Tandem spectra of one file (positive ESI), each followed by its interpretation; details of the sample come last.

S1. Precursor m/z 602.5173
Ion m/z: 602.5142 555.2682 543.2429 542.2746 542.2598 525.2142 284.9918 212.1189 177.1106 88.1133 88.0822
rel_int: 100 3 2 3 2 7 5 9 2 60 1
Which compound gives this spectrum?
Fragments with one fitting formula: 88.1133 C5H14N+. Formula candidates: C38H68NO4+ (score 0.10, explains 52%). It comes off at 572 s.

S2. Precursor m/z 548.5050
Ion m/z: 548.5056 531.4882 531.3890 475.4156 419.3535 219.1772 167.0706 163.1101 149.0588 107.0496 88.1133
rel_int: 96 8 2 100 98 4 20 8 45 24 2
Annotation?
[M+NH4]+ of C35H62O3; probably Irganox 1076, CCCCCCCCCCCCCCCCCCOC(=O)CCc1cc(C(C)(C)C)c(O)c(C(C)(C)C)c1 or a near isomer. Estimated probability 0.90. It comes off at 575 s.
Structure candidates for C35H62O3 [M+NH4]+, most likely first: Irganox 1076, CCCCCCCCCCCCCCCCCCOC(=O)CCc1cc(C(C)(C)C)c(O)c(C(C)(C)C)c1, p=0.41; not listed, p=0.59
Peak formulas, by exact mass: 548.5056 = C35H66NO3+ (precursor); 475.4156 = C31H55O3+; 419.3535 = C27H47O3+; 167.0706 = C9H11O3+; 149.0588 = C9H9O2+; 107.0496 = C7H7O+

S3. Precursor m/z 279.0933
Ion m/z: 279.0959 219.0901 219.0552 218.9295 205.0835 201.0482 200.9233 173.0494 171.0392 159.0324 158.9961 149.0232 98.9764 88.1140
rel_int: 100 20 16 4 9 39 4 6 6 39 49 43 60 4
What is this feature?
Composition C18H16OP+; not identified further. Much of the strong signal is not assigned to this ion. It comes off at 584 s.

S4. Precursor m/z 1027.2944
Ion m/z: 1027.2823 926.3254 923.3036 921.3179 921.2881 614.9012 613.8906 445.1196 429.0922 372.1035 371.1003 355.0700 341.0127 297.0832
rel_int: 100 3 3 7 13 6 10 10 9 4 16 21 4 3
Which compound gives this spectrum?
Reads as siloxane background ion. Estimated probability 0.95. It comes off at 623 s.

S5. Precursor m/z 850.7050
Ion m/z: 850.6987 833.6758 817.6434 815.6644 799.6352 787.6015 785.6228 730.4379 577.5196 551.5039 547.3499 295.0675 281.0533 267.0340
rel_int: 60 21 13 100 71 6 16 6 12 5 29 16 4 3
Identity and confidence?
Losses from the precursor: NH3 to 833.6758, H2O + NH3 to 815.6644. It comes off at 636 s.

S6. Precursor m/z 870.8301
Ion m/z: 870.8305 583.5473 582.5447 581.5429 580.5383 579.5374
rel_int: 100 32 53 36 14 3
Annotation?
Best ion formula, uncertain: C57H108NO4+. Another ion of the same compound would help confirm this. Estimated probability 0.54. It comes off at 652 s.
Peak formulas, by exact mass: 870.8305 = C57H108NO4+ (precursor); 583.5473 = C40H71O2+; 582.5447 = C36H72NO4+; 579.5374 = C37H71O4+

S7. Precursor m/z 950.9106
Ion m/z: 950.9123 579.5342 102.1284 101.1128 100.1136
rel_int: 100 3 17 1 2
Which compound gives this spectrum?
Best ion formula, uncertain: C60H120NO6+. Estimated probability 0.77. It comes off at 656 s.
Peak formulas, by exact mass: 950.9123 = C60H120NO6+ (precursor); 579.5342 = C37H71O4+

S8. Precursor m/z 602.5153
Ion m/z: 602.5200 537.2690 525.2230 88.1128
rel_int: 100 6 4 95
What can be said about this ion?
Fragments with one fitting formula: 88.1128 C5H14N+. Formula candidates: C38H68NO4+ (score 0.29, explains 59%). It comes off at 669 s.

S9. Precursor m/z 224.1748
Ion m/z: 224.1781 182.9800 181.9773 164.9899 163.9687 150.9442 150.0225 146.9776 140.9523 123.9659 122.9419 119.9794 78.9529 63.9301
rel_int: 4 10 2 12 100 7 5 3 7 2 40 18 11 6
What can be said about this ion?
Reads as inorganic or metal-containing ion. Estimated probability 0.80. It comes off at 702 s.

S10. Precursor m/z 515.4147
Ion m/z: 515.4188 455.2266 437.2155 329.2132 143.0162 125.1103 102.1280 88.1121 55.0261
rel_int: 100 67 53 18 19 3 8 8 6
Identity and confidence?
Fragments with one fitting formula: 102.1280 C6H16N+, 88.1121 C5H14N+. It comes off at 719 s.

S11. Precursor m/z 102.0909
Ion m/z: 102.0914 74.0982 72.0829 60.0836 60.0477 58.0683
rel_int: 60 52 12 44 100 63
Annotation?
Best ion formula, uncertain: C5H12NO+. It comes off at 743 s.

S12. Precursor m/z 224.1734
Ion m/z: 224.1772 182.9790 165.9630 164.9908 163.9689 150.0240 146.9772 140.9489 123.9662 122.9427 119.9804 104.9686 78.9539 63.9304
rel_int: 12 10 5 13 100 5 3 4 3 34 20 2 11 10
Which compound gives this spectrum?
Reads as inorganic or metal-containing ion. Estimated probability 0.80. It comes off at 784 s.

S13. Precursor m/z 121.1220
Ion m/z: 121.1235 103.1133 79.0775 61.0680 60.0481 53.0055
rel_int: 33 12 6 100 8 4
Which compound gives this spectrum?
Best ion formula, uncertain: C6H17O2+. Much of the strong signal is not assigned to this ion. It comes off at 826 s.

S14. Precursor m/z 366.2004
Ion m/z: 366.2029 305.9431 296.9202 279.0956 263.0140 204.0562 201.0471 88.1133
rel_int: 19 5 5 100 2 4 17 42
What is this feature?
Fragments with one fitting formula: 88.1133 C5H14N+. Formula candidates: C22H28N3S+ (score 0.14, explains 77%). It comes off at 834 s.

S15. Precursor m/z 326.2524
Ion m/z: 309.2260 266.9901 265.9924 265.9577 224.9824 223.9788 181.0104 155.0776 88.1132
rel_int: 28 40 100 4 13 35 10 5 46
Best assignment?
Losses from the precursor: NH3 to 309.2260. Fragments with one fitting formula: 88.1132 C5H14N+. It comes off at 847 s.

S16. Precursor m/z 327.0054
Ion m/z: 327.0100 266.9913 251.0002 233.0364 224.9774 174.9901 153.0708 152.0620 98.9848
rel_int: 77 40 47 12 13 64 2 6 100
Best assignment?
Composition C9H19Cl3O4P+; not identified further. It comes off at 872 s.

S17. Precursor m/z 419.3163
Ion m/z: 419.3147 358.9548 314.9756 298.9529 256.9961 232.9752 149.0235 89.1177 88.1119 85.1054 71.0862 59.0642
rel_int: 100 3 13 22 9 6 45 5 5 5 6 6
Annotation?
Composition C26H43O4+; not identified further. It comes off at 907 s.

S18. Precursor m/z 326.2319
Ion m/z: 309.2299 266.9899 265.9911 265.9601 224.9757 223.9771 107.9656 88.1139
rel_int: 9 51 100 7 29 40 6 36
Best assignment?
Best ion formula, uncertain: C18H32NO4+. Much of the strong signal is not assigned to this ion. It comes off at 911 s.

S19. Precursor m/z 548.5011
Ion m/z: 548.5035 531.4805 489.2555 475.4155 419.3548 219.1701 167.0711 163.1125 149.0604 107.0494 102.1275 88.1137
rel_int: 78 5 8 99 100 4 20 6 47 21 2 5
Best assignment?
[M+NH4]+ of C35H62O3; probably Irganox 1076, CCCCCCCCCCCCCCCCCCOC(=O)CCc1cc(C(C)(C)C)c(O)c(C(C)(C)C)c1 or a near isomer. Likely class: Fatty Acyls. Estimated probability 0.87. It comes off at 946 s.
Structure candidates for C35H62O3 [M+NH4]+, most likely first: Irganox 1076, CCCCCCCCCCCCCCCCCCOC(=O)CCc1cc(C(C)(C)C)c(O)c(C(C)(C)C)c1, p=0.39; octadecyl 3-(2,3-ditert-butyl-4-hydroxyphenyl)propanoate, CCCCCCCCCCCCCCCCCCOC(=O)CCc1ccc(O)c(C(C)(C)C)c1C(C)(C)C, p=0.03; not listed, p=0.58
Peak formulas, by exact mass: 548.5035 = C35H66NO3+ (precursor); 531.4805 = C35H63O3+; 475.4155 = C31H55O3+; 419.3548 = C27H47O3+; 167.0711 = C9H11O3+; 163.1125 = C11H15O+; 149.0604 = C9H9O2+; 107.0494 = C7H7O+

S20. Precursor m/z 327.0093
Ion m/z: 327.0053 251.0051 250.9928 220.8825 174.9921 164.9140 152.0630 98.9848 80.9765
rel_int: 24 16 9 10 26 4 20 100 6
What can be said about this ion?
Best ion formula, uncertain: C9H19Cl3O4P+. It comes off at 1074 s.

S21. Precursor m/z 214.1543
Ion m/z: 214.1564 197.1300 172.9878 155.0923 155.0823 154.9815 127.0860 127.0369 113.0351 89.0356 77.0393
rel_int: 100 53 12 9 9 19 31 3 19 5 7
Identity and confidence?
Ion C10H20N3O2+, likely [M+H]+ of C10H19N3O2; structure open. Estimated probability 0.79. It comes off at 1079 s.
Peak formulas, by exact mass: 214.1564 = C10H20N3O2+ (precursor); 197.1300 = C10H17N2O2+; 155.0823 = C7H11N2O2+; 127.0860 = C6H11N2O+; 113.0351 = C4H5N2O2+; 89.0356 = C2H5N2O2+; 77.0393 = C6H5+

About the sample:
Sample: method: positive ion mode; run type: standard; material: lipid standards
Dataset: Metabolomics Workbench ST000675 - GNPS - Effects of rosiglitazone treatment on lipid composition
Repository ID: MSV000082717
